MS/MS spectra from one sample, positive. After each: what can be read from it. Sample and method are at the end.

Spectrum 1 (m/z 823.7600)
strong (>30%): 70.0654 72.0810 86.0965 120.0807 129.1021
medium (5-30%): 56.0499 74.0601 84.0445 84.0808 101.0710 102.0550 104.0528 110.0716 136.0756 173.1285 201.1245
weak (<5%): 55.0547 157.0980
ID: By mass alone: 173.1285 C8H17N2O2+, 136.0756 C8H10NO+, 129.1021 C6H13N2O+, 120.0807 C8H10N+, 110.0716 C5H8N3+, 102.0550 C4H8NO2+, 101.0710 C4H9N2O+, 86.0965 C5H12N+, 84.0808 C5H10N+, 84.0445 C4H6NO+, 74.0601 C3H8NO+, 72.0810 C4H10N+, 70.0654 C4H8N+, 56.0499 C3H6N+. Retention time: 4.1 min.

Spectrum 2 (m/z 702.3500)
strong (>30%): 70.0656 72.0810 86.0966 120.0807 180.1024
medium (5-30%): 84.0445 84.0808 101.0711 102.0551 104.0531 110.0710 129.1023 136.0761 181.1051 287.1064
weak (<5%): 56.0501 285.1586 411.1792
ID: Formula candidates: C39H52N5O3S2+ 0.15. By mass alone: 136.0761 C8H10NO+, 129.1023 C6H13N2O+, 120.0807 C8H10N+, 110.0710 C5H8N3+, 102.0551 C4H8NO2+, 101.0711 C4H9N2O+, 86.0966 C5H12N+, 84.0808 C5H10N+, 84.0445 C4H6NO+, 72.0810 C4H10N+, 70.0656 C4H8N+. Retention time: 4.2 min.

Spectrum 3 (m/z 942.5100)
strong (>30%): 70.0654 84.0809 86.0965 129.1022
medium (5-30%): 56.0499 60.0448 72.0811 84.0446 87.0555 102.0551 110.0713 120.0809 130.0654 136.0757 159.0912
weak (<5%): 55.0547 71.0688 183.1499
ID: By mass alone: 159.0912 C10H11N2+, 136.0757 C8H10NO+, 130.0654 C9H8N+, 129.1022 C6H13N2O+, 120.0809 C8H10N+, 110.0713 C5H8N3+, 102.0551 C4H8NO2+, 87.0555 C3H7N2O+, 86.0965 C5H12N+, 84.0809 C5H10N+, 84.0446 C4H6NO+, 72.0811 C4H10N+, 70.0654 C4H8N+, 60.0448 C2H6NO+, 56.0499 C3H6N+. Retention time: 4.5 min.

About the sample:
Source: Mus musculus
Instrument: Q Exactive
Preparation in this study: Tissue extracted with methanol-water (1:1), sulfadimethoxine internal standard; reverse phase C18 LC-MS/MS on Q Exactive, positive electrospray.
Extract: methanol-water (1:1)
Method: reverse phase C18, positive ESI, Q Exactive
Title: ABX 3D Mouse Plates 1-16
Keywords: 3DMouse
